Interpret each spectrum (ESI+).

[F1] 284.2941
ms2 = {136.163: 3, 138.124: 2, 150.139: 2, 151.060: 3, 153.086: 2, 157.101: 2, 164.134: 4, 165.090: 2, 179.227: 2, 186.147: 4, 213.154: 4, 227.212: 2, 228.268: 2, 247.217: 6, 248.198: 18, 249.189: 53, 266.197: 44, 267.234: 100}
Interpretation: Ion formula probably C18H38NO+. A better scan would help confirm this. Some main peaks are unassigned, so the spectrum may be mixed. Elutes at 1990 s.

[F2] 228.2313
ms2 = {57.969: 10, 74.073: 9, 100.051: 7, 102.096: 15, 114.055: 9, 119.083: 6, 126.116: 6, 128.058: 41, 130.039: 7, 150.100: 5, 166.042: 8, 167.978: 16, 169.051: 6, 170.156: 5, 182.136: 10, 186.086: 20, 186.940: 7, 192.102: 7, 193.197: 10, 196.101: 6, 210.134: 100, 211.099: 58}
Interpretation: Ion formula probably C14H30NO+. Some main peaks are unassigned, so the spectrum may be mixed. Elutes at 2009 s.

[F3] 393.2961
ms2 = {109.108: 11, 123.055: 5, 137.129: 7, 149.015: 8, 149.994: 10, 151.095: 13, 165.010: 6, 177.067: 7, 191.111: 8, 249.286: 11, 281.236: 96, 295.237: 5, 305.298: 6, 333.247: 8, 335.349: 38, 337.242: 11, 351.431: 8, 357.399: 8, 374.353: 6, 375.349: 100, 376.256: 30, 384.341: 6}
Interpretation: Ion formula C22H42NaO4+; adduct and structure open. This ion alone may not settle the call. Elutes at 2010 s.

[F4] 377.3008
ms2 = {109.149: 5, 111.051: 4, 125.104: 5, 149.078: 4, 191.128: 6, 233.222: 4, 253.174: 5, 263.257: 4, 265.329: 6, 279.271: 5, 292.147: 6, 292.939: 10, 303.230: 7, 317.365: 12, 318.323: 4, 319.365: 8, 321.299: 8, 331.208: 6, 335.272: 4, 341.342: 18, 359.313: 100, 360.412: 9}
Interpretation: Ion formula probably C20H37N6O+. A better scan would help confirm this. Some main peaks are unassigned, so the spectrum may be mixed. Elutes at 1994 s.

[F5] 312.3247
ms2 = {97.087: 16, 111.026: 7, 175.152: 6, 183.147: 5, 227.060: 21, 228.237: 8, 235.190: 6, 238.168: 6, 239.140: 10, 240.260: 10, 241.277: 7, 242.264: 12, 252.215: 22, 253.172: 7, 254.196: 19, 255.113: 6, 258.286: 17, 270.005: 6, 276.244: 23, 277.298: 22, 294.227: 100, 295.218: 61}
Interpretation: Ion formula probably C20H42NO+. A better scan would help confirm this. Elutes at 1966 s.

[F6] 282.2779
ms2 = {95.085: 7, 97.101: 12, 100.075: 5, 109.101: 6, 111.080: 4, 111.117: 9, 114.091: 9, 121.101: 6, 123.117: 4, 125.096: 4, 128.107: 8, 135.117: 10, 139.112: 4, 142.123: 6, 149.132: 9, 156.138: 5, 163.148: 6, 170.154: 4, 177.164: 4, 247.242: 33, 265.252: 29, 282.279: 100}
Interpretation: Tentatively the lipid FA 18:1 amide (C18H35NO, [M+H]+). Elutes at 2005 s.
Peak assignments: 95.085 C7H11+ | 97.101 C7H13+ | 100.075 C5H10NO+ | 109.101 C8H13+ | 111.080 C7H11O+ | 111.117 C8H15+ | 114.091 C6H12NO+ | 121.101 C9H13+ | 123.117 C9H15+ | 125.096 C8H13O+ | 128.107 C7H14NO+ | 135.117 C10H15+ | 139.112 C9H15O+ | 142.123 C8H16NO+ | 149.132 C11H17+ | 156.138 C9H18NO+ | 170.154 C10H20NO+ | 247.242 C18H31+ (H2O + NH3 lost) | 265.252 C18H33O+ (NH3 lost) | 282.279 precursor

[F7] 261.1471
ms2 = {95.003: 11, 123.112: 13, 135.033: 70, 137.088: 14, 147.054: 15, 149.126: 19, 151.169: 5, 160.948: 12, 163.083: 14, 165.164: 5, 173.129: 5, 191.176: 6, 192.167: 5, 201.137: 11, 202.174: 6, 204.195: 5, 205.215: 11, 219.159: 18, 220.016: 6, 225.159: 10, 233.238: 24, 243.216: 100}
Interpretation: Ion formula C16H21O3+; adduct and structure open. A better scan would help confirm this. Some main peaks are unassigned, so the spectrum may be mixed. Elutes at 1956 s.

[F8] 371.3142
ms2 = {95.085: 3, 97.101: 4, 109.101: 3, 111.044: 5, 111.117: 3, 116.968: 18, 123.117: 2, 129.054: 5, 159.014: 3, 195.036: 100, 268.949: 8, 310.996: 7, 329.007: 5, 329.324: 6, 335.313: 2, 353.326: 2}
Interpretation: Ion formula C22H43O4+; adduct and structure open. A better scan would help confirm this. Some main peaks are unassigned, so the spectrum may be mixed. Elutes at 1999 s.

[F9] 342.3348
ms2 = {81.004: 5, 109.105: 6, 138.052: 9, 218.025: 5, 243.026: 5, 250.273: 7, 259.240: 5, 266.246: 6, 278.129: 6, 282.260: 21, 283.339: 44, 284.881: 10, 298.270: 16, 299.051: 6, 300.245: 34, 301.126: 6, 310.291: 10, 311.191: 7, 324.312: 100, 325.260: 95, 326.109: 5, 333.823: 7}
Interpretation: Ion formula probably C21H44NO2+. Some main peaks are unassigned, so the spectrum may be mixed. Elutes at 1957 s.

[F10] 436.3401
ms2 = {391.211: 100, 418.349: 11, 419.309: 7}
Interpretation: Ion formula probably C26H46NO4+. A better scan would help confirm this. Some main peaks are unassigned, so the spectrum may be mixed. Elutes at 1960 s.

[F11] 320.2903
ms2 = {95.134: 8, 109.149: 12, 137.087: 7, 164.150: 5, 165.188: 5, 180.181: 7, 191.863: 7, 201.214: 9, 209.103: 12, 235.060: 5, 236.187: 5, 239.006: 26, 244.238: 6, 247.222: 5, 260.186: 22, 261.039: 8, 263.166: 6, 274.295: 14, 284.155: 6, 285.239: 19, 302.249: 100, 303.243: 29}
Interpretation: Ion formula probably C19H39NNaO+. This ion alone may not settle the call. Some main peaks are unassigned, so the spectrum may be mixed. Elutes at 1991 s.

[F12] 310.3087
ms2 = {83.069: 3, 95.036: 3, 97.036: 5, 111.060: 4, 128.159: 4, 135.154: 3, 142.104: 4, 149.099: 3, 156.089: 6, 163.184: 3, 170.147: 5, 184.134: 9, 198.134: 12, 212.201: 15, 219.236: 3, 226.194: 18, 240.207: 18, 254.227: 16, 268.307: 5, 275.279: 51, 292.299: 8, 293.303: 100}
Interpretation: Ion formula probably C20H40NO+. Some main peaks are unassigned, so the spectrum may be mixed. Elutes at 1962 s.

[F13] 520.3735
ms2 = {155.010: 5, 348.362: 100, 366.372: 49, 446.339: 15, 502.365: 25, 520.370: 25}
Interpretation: Likely the lipid LPC O-19:2 (C27H54NO6P, [M+H]+). Elutes at 2003 s.
Peak assignments: 155.010 C3H8O5P+ | 348.362 C24H46N+ | 366.372 C24H48NO+ | 446.339 C24H49NO4P+ (C3H6O2 lost) | 502.365 C27H53NO5P+ (H2O lost) | 520.370 precursor

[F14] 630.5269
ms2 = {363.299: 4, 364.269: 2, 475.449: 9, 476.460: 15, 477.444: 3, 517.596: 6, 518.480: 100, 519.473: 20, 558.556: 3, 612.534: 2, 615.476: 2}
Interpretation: Likely inorganic or metal-containing ion. A better scan would help confirm this. Elutes at 1975 s.

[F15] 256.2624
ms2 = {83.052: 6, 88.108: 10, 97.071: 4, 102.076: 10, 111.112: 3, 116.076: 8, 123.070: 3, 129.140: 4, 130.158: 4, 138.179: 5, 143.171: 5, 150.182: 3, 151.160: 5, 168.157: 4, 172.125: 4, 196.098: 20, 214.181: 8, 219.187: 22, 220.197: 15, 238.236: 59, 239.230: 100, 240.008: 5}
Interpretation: Ion formula probably C16H34NO+. A better scan would help confirm this. Some main peaks are unassigned, so the spectrum may be mixed. Elutes at 2007 s.

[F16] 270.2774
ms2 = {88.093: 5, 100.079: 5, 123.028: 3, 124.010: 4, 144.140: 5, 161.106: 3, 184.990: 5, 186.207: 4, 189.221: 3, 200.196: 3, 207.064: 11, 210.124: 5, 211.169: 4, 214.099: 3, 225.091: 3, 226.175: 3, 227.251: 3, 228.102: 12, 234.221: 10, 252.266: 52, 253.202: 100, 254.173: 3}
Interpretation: Ion formula probably C17H36NO+. Some main peaks are unassigned, so the spectrum may be mixed. Elutes at 2016 s.

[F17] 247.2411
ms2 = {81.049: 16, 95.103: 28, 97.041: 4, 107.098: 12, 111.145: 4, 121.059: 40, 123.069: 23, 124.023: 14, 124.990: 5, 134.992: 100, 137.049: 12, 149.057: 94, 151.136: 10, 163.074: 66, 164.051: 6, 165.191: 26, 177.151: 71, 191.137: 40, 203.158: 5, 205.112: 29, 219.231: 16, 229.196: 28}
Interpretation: Ion formula C18H31+; adduct and structure open. A better scan would help confirm this. Some main peaks are unassigned, so the spectrum may be mixed. Elutes at 1986 s.

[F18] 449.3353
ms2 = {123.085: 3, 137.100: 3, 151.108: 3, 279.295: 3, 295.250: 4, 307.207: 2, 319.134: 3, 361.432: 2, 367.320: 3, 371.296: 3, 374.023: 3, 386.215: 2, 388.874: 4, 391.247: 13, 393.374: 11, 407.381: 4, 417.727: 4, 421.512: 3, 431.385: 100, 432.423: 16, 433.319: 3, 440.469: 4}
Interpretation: Ion formula probably C26H45N2O4+. A better scan would help confirm this. Some main peaks are unassigned, so the spectrum may be mixed. Elutes at 1981 s.

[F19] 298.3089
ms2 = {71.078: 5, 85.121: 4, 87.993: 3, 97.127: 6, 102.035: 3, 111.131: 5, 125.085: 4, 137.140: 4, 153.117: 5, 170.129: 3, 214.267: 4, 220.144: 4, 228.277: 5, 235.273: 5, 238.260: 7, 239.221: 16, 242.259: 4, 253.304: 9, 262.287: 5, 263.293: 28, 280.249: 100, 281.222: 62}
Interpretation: Ion formula probably C19H40NO+. Elutes at 1965 s.

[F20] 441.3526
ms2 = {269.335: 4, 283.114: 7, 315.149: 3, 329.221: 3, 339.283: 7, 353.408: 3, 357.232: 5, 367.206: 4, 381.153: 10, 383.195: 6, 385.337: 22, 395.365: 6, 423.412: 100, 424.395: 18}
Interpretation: Ion formula probably C24H50NaO5+. This ion alone may not settle the call. Elutes at 1985 s.

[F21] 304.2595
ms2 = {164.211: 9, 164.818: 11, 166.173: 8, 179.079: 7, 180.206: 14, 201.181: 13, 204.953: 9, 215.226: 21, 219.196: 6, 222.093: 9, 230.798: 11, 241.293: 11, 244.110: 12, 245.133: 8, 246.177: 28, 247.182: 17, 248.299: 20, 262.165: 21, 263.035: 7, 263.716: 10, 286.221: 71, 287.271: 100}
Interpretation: Ion formula probably C18H35NNaO+. This ion alone may not settle the call. Some main peaks are unassigned, so the spectrum may be mixed. Elutes at 2003 s.

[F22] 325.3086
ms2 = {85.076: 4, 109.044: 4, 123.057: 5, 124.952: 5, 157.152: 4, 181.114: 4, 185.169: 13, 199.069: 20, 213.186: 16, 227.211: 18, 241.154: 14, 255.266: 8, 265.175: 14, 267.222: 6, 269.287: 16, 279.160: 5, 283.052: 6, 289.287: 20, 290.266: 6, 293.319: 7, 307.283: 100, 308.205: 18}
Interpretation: Ion formula probably C21H41O2+. A better scan would help confirm this. Some main peaks are unassigned, so the spectrum may be mixed. Elutes at 1969 s.

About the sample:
Species: Homo sapiens
MS platform: LTQ Orbitrap Velos
Preparation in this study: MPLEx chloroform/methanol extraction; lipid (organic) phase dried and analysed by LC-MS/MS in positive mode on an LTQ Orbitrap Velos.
Treatment: mock infection
Method: lipidomics, positive mode
Material: Calu-3 2B4 cells
Time: 12 hours
Study: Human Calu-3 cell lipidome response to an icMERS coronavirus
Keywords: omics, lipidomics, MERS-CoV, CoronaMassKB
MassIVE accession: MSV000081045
